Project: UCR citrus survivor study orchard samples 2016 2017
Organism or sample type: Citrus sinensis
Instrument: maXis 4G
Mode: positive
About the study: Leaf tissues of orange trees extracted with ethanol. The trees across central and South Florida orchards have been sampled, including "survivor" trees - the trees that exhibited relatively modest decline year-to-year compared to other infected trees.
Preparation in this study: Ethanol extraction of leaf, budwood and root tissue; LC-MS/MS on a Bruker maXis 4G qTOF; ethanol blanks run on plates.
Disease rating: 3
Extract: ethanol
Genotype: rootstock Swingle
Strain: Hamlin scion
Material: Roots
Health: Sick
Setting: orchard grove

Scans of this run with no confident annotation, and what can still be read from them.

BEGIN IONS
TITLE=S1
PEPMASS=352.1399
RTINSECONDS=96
192.066 100 C10H10NO3+
352.138 85 C17H22NO7+ precursor
190.087 59 C11H12NO2+
193.067 18
144.080 11 C10H10N+
191.085 9 C15H11+
177.046 9
316.114 8
330.042 7
102.054 7 C4H8NO2+
141.089 6
124.073 6
309.061 6
347.189 6
END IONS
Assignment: C17H22NO7+; most likely C17H21NO7 as [M+H]+. No structure assigned. This scan alone may not settle the call.
Structure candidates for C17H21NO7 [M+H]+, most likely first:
  Cn1c(=O)cc(COC2OC(CO)C(O)C(O)C2O)c2ccccc21 (in silico) (0.07)
  Cn1c(COC2OC(CO)C(O)C(O)C2O)cc(=O)c2ccccc21 (in silico) (0.06)
  something else (0.87)

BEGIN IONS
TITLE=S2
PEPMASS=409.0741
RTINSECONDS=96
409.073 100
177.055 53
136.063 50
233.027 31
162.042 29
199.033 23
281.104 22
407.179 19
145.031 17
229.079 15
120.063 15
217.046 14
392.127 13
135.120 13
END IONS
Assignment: Ion formula probably C16H18NaO11+. This scan alone may not settle the call.

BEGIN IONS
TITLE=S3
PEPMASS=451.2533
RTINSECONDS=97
253.178 100 C15H25O3+
235.168 89 C15H23O2+
272.130 38
207.174 38 C14H23O+
236.170 20
189.164 18 C14H21+
177.053 18 C10H9O3+
271.187 13
290.135 12
254.183 12
208.057 11
147.120 11
202.086 11
291.144 11 C13H23O7+
END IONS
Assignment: Ion formula probably C21H39O10+.
Structure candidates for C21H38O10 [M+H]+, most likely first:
  Atractyloside B, CC(C)(OC1OC(CO)C(O)C(O)C1O)C1CCC(O)(CO)C2CC(O)C(C)(O)C2C1 (0.14)
  something else (0.86)

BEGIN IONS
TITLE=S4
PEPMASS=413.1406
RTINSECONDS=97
281.099 100 C10H13N6O4+
136.062 79
282.112 14
411.154 14
411.117 13
162.042 12 C6H4N5O+
163.050 10 C8H7N2O2+
119.035 9
149.004 7
296.087 7 C12H14N3O6+
363.079 7
197.108 6 C13H13N2+
274.005 6 C6H4N5O8+
90.951 6
END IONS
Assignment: Likely N6-Threonylcarbamoyladenosine, CC(O)C(NC(=O)Nc1ncnc2c1ncn2C1OC(CO)C(O)C1O)C(=O)O (C15H20N6O8, [M+H]+). Likely class: Purine nucleosides.
Structure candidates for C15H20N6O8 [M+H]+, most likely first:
  N6-Threonylcarbamoyladenosine, CC(O)C(NC(=O)Nc1ncnc2c1ncn2C1OC(CO)C(O)C1O)C(=O)O (0.75)
  CC(O)C(NC(=O)Nc1ncnc2c1ncn2C1(CO)OCC(O)C1O)C(=O)O (0.04)
  CC(O)C(NC(=O)N(c1ncnc2nc[nH]c12)C1OC(CO)C(O)C1O)C(=O)O (0.04)
  something else (0.17)

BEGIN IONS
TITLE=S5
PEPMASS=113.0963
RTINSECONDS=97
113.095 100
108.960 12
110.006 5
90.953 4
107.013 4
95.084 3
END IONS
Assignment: Ion formula probably C7H13O+.

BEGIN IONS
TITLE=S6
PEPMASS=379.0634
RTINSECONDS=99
379.065 100 C15H16NaO10+ precursor
233.027 31 C6H10NaO8+
147.044 28 C9H7O2+
169.023 13
215.019 9 C8H7O7+
119.050 6 C8H7O+
234.031 5
196.048 4
218.079 4
148.048 3
259.108 3
303.042 3
363.052 3
124.992 3
END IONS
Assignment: Ion formula probably C15H16NaO10+.
Structure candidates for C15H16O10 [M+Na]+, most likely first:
  Coumaroyl + C6H9O8, O=C(C=Cc1ccc(O)cc1)OC(C(=O)O)C(O)C(O)C(O)C(=O)O (0.15)
  something else (0.85)

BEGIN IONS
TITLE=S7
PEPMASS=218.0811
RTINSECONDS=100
218.081 100 C12H12NO3+ precursor
173.083 16
200.073 5
144.079 3
174.087 2
172.077 2 C11H10NO+ (CH2O2 lost)
131.053 1
158.060 1 C10H8NO+ (C2H4O2 lost)
200.044 1
131.069 1
88.114 1
125.977 1
97.068 1
207.072 1
END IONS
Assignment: [M+H]+ of C12H11NO3; best candidate, uncertain: 2-(1-methyl-4-oxoquinolin-2-yl)acetic acid, Cn1c(CC(=O)O)cc(=O)c2ccccc21. Likely class: Quinolines and derivatives. This scan alone may not settle the call.
Structure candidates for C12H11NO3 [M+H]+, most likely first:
  2-(1-methyl-4-oxoquinolin-2-yl)acetic acid, Cn1c(CC(=O)O)cc(=O)c2ccccc21 (0.54)
  2-(1-methyl-2-oxoquinolin-4-yl)acetic acid, Cn1c(=O)cc(CC(=O)O)c2ccccc21 (0.05)
  something else (0.41)

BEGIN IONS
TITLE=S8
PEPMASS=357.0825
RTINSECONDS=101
147.043 100 C9H7O2+ coumaroyl acylium
119.048 19
148.045 17
188.080 6
163.047 5
355.120 5
193.046 5
125.021 5
327.120 5
336.073 5
81.069 5 C6H9+
267.093 5
84.050 4
93.066 4
END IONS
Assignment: Likely Coumaroyl + C6H9O8, O=C(C=Cc1ccc(O)cc1)OC(C(=O)O)C(O)C(O)C(O)C(=O)O (C15H16O10, [M+H]+). This scan alone may not settle the call.
Structure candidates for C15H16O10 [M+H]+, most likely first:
  Coumaroyl + C6H9O8, O=C(C=Cc1ccc(O)cc1)OC(C(=O)O)C(O)C(O)C(O)C(=O)O (0.73)
  something else (0.27)

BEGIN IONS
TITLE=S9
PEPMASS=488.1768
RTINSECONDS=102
163.039 100 C9H7O3+
325.094 40 C15H17O8+
179.034 15 C9H7O4+
164.042 9
326.094 8
471.150 6 C21H27O12+ (NH3 lost)
341.090 4
129.057 4
435.131 3
147.069 3
85.027 3
273.080 2
180.035 2
472.151 1
END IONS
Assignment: Tentatively CC1OC(OCC2OC(Oc3ccc4ccc(=O)oc4c3)C(O)C(O)C2O)C(O)C(O)C1O or a related isomer (C21H26O12, [M+NH4]+). Likely class: Coumarins and derivatives.
Structure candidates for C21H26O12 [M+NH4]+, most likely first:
  CC1OC(OCC2OC(Oc3ccc4ccc(=O)oc4c3)C(O)C(O)C2O)C(O)C(O)C1O (0.52)
  something else (0.48)

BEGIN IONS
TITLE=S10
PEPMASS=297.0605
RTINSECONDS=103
105.033 100 C7H5O+
273.064 57
163.038 35 C9H7O3+
144.911 15
121.104 14
123.049 14
132.964 12
279.050 12 C13H11O7+ (H2O lost)
255.005 10
81.030 10
246.054 10
79.977 9
186.027 9
277.099 9
END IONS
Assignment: Ion formula probably C13H13O8+.

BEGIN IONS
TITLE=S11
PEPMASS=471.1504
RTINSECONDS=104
163.038 100 C9H7O3+
325.092 49 C15H17O8+
164.045 20
111.046 12
129.055 9 C6H9O3+
85.029 5 C4H5O2+
326.093 5
462.025 5
165.046 5
435.133 4 C21H23O10+ (2 H2O lost)
313.077 4
112.867 4
147.048 4
223.122 4
END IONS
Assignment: C21H27O12+; most likely C21H26O12 as [M+H]+. No structure assigned. This scan alone may not settle the call.

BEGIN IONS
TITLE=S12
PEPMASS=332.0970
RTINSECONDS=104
149.060 100 C9H9O2+
105.034 50 C7H5O+
150.061 26
279.061 12
123.051 11
169.057 9
195.056 8
267.960 8
147.017 7
255.039 7
315.134 7
149.030 7
176.063 7
297.065 7
END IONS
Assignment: C13H18NO9+; most likely C13H14O9 as [M+NH4]+. No structure assigned. This scan alone may not settle the call.
Structure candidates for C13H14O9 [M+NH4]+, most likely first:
  2-benzoyloxy-3,4,5-trihydroxyhexanedioic acid, O=C(OC(C(=O)O)C(O)C(O)C(O)C(=O)O)c1ccccc1 (0.45)
  O=C(OC(C(O)C(=O)O)C(O)C(O)C(=O)O)c1ccccc1 (in silico) (0.04)
  something else (0.51)

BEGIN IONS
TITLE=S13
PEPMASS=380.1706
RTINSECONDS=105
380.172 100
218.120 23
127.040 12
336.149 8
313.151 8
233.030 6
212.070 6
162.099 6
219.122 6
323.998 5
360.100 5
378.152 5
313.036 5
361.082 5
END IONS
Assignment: Composition C19H26NO7+; not identified further. This scan alone may not settle the call.

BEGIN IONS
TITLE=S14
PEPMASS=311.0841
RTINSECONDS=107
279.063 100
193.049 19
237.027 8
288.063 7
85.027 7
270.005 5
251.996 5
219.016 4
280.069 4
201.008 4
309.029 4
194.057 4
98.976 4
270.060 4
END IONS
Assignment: Reads as metal adduct ion.

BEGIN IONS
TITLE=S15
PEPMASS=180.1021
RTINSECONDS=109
180.102 100 C10H14NO2+ precursor
122.097 22 C8H12N+ (C2H2O2 lost)
162.093 20 C10H12NO+ (H2O lost)
134.095 10 C9H12N+ (CH2O2 lost)
157.978 4
120.076 4
119.074 3
147.066 3
107.080 3
146.014 3
133.085 3
161.024 3
135.102 3
76.037 2
END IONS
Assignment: Ion formula probably C10H14NO2+. This ion alone may not settle the call.

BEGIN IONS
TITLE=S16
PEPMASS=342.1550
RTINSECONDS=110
180.103 100 C10H14NO2+
122.097 10 C8H12N+
134.060 10 C8H8NO+
162.092 10 C10H12NO+
163.074 6 C10H11O2+
134.097 6 C9H12N+
340.112 5
135.043 5 C8H7O2+
85.027 5
144.083 4
127.042 4
148.047 3
283.091 3
181.107 3
END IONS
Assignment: Ion formula probably C16H24NO7+.

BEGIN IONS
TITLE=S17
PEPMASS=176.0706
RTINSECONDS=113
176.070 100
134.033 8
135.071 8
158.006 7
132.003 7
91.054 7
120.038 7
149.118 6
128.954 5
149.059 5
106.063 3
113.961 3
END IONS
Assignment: Ion formula probably C10H10NO2+.

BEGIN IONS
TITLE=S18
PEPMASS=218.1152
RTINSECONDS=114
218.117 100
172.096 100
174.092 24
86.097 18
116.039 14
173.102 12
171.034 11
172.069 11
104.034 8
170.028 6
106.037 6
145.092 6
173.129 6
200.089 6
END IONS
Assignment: Low-mass fragments fit 104.034 C3H6NO3+, 86.097 C5H12N+. Often a marker: 86.097 (leucine or isoleucine immonium); isomers are possible. Ranked ion formulas (unconfirmed): C8H16N3O4+ (41% of fragment height).

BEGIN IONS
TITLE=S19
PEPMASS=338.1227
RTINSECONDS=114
176.071 100 C10H10NO2+
177.072 8
239.111 5
277.121 5
328.120 5
256.030 4
175.994 4
305.022 4
317.087 3
177.005 3
225.176 3
158.994 3
279.076 3
236.060 3
END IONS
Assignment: C16H20NO7+; most likely C16H19NO7 as [M+H]+. No structure assigned. This scan alone may not settle the call.
Structure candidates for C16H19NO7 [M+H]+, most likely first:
  Cn1c(=O)cc(OC2OC(CO)C(O)C(O)C2O)c2ccccc21 (in silico) (0.13)
  something else (0.87)

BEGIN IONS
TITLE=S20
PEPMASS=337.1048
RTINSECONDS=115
337.106 100 C18H18NaO5+ precursor
147.044 59 C9H7O2+
176.068 39
159.119 9
302.106 8
321.071 8 C17H14NaO5+ (CH4 lost)
335.111 8
237.195 8
335.083 7
245.117 7 C15H17O3+ (C3HNaO2 lost)
260.126 7
144.057 6
248.041 6
91.081 6
END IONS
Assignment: Ion formula probably C18H18NaO5+. This scan alone may not settle the call.

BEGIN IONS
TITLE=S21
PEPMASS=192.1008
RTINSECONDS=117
192.101 100 C11H14NO2+ precursor
133.064 30 C9H9O+ (C2H5NO lost)
161.061 24 C10H9O2+ (CH5N lost)
167.979 12
134.062 8
146.031 7
133.103 7
149.084 6
105.068 5
128.065 5
151.076 5 C9H11O2+ (C2H3N lost)
135.116 5
175.112 5
END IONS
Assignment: Ion formula probably C11H14NO2+.

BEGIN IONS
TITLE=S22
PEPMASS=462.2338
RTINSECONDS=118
161.134 100 C12H17+
214.051 93 C12H8NO3+
179.144 48 C12H19O+
162.134 37
160.071 35
418.109 34
192.069 31
249.061 24 C9H13O8+
127.042 21
284.087 20
85.029 20 C4H5O2+
209.158 18
267.110 17
120.086 16
END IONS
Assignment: Ion formula probably C21H36NO10+. This scan alone may not settle the call.

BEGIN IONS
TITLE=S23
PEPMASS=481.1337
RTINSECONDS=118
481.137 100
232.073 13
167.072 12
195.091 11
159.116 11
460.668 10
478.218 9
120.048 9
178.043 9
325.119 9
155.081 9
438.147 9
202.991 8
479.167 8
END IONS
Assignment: Composition C22H25O12+; not identified further. This scan alone may not settle the call.

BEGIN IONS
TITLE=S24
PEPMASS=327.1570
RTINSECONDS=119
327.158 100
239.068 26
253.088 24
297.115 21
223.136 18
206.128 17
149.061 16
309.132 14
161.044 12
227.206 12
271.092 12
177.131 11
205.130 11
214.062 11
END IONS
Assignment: Ion formula probably C20H23O4+. This scan alone may not settle the call.

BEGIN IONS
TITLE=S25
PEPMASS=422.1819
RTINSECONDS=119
422.181 100 C22H24N5O4+ precursor
242.119 98 C15H16NO2+
260.128 45 C15H18NO3+
188.072 34 C11H10NO2+
243.124 29
212.073 21
210.093 15
161.059 12
218.073 11
380.120 11
271.121 10
251.099 10
185.063 10
194.919 10
END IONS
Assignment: C22H24N5O4+; most likely C22H23N5O4 as [M+H]+. No structure assigned. This scan alone may not settle the call.

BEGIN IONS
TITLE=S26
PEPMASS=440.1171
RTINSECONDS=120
192.066 100 C10H10NO3+
131.109 24
193.074 16
177.041 15
127.039 14 C6H7O3+
438.142 13
227.113 12
207.065 12 C11H11O4+
157.068 11
438.181 11
133.063 10
346.065 10
403.150 10
121.068 9
END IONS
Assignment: Ion formula probably C19H22NO11+.

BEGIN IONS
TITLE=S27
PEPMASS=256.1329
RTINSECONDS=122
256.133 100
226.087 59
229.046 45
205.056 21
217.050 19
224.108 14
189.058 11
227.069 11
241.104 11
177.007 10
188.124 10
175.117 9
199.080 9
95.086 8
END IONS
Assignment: Ion formula probably C16H18NO2+.

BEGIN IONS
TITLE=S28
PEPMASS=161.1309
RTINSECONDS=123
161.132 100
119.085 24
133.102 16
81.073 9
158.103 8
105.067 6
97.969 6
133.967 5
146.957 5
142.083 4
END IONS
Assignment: Ion formula probably C12H17+. This scan alone may not settle the call.

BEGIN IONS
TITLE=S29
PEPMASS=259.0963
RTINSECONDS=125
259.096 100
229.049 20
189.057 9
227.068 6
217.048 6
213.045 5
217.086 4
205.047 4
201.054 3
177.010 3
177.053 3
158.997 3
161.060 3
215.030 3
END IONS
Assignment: Composition C15H15O4+; not identified further.
